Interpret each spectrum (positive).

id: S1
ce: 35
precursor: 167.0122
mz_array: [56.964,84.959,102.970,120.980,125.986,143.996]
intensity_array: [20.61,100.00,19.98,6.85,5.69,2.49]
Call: Reads as inorganic or metal-containing ion. Elutes at 639 s.

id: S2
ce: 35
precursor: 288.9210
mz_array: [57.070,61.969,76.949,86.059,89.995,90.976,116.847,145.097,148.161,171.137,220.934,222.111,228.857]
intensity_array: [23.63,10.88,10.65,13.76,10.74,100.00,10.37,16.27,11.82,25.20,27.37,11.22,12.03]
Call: No annotation. Elutes at 637 s.

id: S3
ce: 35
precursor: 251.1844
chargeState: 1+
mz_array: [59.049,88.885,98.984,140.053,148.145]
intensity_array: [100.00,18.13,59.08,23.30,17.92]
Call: Ion formula C12H27O5+; adduct and structure open. This scan alone may not settle the call. Elutes at 637 s.

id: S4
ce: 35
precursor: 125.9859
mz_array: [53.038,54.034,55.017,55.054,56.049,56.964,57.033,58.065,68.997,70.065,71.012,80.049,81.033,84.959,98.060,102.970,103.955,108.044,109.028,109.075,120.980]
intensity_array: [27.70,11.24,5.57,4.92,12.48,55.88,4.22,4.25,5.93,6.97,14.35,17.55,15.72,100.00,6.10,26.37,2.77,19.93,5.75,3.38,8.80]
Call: Reads as calcium adduct ion (CaC3H4NO2+). The spectrum may be mixed. Elutes at 634 s.

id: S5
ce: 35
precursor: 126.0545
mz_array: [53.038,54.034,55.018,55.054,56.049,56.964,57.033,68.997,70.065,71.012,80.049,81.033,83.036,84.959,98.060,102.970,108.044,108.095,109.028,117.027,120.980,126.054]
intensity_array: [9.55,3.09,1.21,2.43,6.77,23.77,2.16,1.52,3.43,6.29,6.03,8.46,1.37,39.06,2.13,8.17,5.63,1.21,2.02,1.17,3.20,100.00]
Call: Ion C6H8NO2+, likely [M+H]+ of C6H7NO2; structure open. Elutes at 636 s.

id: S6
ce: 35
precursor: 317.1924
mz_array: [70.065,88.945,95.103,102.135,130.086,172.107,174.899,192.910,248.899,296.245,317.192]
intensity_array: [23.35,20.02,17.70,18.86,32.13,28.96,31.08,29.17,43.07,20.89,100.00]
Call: Tentative composition C12H25N6O4+. This scan alone may not settle the call. Elutes at 636 s.

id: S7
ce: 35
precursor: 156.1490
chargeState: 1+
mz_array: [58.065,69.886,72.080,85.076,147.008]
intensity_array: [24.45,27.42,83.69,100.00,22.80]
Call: Ion C8H18N3+, likely [M+H]+ of C8H17N3; structure open. Elutes at 636 s.
Peaks: m/z 58.065 C3H8N+ loss of C5H10N2 | m/z 72.080 C4H10N+ loss of C4H8N2 | m/z 85.076 C4H9N2+ loss of C4H9N
Ranked candidates for C8H17N3 [M+H]+: 43% 1-Ethyl-3-(3-dimethylaminopropyl)carbodiimide, CCN=C=NCCCN(C)C | 4% 1,4-dimethyl-3-propyl-5,6-dihydro-1,2,4-triazine, CCCC1=NN(C)CCN1C | 3% N-ethyl-N-methyl-4,5,6,7-tetrahydro-1H-1,3-diazepin-2-amine, CCN(C)C1=NCCCCN1 | 50% not listed

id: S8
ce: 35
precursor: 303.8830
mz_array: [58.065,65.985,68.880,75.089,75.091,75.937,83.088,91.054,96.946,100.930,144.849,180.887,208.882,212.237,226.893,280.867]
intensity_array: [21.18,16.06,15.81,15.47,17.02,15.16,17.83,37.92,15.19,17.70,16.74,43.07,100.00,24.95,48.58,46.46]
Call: Reads as inorganic or metal-containing ion. Elutes at 634 s.

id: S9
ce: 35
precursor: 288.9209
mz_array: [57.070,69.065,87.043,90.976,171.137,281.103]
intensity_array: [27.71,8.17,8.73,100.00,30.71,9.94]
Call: No confident match or formula. Elutes at 639 s.

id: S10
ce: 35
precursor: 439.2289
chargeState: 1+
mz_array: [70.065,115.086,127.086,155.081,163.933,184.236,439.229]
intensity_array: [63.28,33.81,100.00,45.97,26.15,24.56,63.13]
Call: Tentative composition C19H31N6O6+. This ion alone may not settle the call. Elutes at 640 s.
Peaks: m/z 70.065 C4H8N+ | m/z 115.086 C5H11N2O+ | m/z 127.086 C6H11N2O+ | m/z 155.081 C7H11N2O2+ | m/z 439.229 precursor

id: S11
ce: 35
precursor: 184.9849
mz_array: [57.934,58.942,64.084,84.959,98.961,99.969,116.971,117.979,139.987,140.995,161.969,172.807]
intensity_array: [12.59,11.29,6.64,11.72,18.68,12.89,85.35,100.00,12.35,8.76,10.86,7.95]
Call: Reads as inorganic or metal-containing ion. Elutes at 637 s.

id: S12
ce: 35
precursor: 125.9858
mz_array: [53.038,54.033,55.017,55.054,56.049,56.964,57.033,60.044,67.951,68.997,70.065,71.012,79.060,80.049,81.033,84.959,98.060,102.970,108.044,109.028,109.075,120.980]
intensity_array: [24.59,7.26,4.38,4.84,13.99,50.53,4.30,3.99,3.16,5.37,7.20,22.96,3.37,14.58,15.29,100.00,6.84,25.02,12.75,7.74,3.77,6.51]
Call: Reads as calcium adduct ion (CaC3H4NO2+). The spectrum may be mixed. Elutes at 638 s.

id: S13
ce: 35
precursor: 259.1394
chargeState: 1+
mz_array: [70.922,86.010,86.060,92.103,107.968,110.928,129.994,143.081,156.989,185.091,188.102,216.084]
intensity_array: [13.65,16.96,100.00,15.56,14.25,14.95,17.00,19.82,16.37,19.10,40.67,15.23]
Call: Ion C10H19N4O4+, likely [M+H]+ of C10H18N4O4; structure open. This scan alone may not settle the call. Elutes at 635 s.
Peaks: m/z 86.060 C4H8NO+ | m/z 143.081 C6H11N2O2+ | m/z 185.091 C8H13N2O3+ loss of C2H6N2O | m/z 188.102 C7H14N3O3+ loss of C3H5NO | m/z 216.084 C7H12N4O4+•
Ranked candidates for C10H18N4O4 [M+H]+: 21% CC(N)C(=O)N1CC(O)CC1C(=O)NCC(N)=O (in silico) | 79% not listed

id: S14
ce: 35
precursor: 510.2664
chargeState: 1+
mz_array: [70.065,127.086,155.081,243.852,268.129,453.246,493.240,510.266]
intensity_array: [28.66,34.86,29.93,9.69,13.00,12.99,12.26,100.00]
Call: Tentative composition C22H36N7O7+. Elutes at 636 s.
Peaks: m/z 70.065 C4H8N+ | m/z 127.086 C6H11N2O+ | m/z 155.081 C7H11N2O2+ | m/z 493.240 C22H33N6O7+ loss of NH3 | m/z 510.266 precursor
Ranked candidates for C22H35N7O7 [M+H]+: 13% CC(NC(=O)C1CCCN1C(=O)CNC(=O)C1CC(O)CN1C(=O)C1CCCN1C(=O)CN)C(N)=O (in silico) | 87% not listed

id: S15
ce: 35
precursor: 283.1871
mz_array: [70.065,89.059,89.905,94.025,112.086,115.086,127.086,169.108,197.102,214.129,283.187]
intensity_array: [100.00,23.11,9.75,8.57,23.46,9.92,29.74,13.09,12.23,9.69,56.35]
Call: Ion C12H23N6O2+, likely [M+H]+ of C12H22N6O2; structure open. Elutes at 637 s.
Peaks: m/z 70.065 C4H8N+ | m/z 112.086 C5H10N3+ | m/z 115.086 C5H11N2O+ | m/z 127.086 C6H11N2O+ | m/z 169.108 C7H13N4O+ | m/z 197.102 C8H13N4O2+ loss of C4H10N2 | m/z 214.129 C8H16N5O2+ loss of C4H7N | m/z 283.187 precursor

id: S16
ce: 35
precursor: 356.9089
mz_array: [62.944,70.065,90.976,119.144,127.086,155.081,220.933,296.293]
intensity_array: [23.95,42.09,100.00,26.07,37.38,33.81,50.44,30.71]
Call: Not annotated. Elutes at 636 s.

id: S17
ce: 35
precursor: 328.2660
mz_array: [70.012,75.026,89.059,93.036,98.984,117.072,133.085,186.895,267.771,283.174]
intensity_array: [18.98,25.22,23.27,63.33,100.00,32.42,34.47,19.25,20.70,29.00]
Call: Not annotated. The spectrum may be mixed. Elutes at 636 s.

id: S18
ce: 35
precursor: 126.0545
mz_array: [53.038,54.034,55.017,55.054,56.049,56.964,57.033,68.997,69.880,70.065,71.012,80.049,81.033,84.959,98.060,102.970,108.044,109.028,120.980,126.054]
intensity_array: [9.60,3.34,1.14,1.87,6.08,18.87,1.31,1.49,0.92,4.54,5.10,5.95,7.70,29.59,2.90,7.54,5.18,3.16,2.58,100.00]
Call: Ion C6H8NO2+, likely [M+H]+ of C6H7NO2; structure open. Elutes at 639 s.

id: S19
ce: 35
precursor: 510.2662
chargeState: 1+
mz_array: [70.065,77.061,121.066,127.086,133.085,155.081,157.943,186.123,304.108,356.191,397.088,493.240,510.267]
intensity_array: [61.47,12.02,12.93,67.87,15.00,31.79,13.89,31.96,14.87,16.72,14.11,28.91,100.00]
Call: Tentative composition C22H36N7O7+. Elutes at 639 s.
Peaks: m/z 70.065 C4H8N+ | m/z 127.086 C6H11N2O+ | m/z 133.085 C6H13O3+ | m/z 155.081 C7H11N2O2+ | m/z 186.123 C8H16N3O2+ | m/z 356.191 C15H26N5O5+ | m/z 493.240 C22H33N6O7+ loss of NH3 | m/z 510.267 precursor
Ranked candidates for C22H35N7O7 [M+H]+: 13% CC(NC(=O)C1CCCN1C(=O)CNC(=O)C1CC(O)CN1C(=O)C1CCCN1C(=O)CN)C(N)=O (in silico) | 87% not listed

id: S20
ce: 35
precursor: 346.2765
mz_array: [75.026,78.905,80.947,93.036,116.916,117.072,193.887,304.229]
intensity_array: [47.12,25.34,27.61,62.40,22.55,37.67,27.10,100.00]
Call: Neutral losses: C3H6 to 304.229. Candidate ion formulas, none certain: C19H40NO2S+ 0.11. Elutes at 637 s.

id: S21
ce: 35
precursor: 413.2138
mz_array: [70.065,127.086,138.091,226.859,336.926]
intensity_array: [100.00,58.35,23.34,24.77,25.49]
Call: Tentative composition C17H29N6O6+. This scan alone may not settle the call. Elutes at 638 s.
Peaks: m/z 70.065 C4H8N+ | m/z 127.086 C6H11N2O+ | m/z 138.091 C8H12NO+
Ranked candidates for C17H28N6O6 [M+H]+: 10% CC(=O)NCC(=O)NC(C)C(=O)NC(CCC(N)=O)C(=O)N1CCCC1C(N)=O (in silico) | 3% CC(=O)NC(CCC(N)=O)C(=O)N1CCCC1C(=O)NC(CCC(N)=O)C(N)=O (in silico) | 87% not listed

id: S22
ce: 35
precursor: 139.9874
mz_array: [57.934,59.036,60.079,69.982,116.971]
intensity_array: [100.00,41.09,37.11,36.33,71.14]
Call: Reads as inorganic or metal-containing ion. Elutes at 637 s.

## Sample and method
Source: Homo sapiens
Mass spectrometer: Obitrap ID-X Tribrid
This injection: method: HILIC, positive ESI, metabolomics; material: tibial bone; decomposition stage: Fresh; clinical group: deceased body donor; time: 2-10 days (fresh, pre-placement)
Data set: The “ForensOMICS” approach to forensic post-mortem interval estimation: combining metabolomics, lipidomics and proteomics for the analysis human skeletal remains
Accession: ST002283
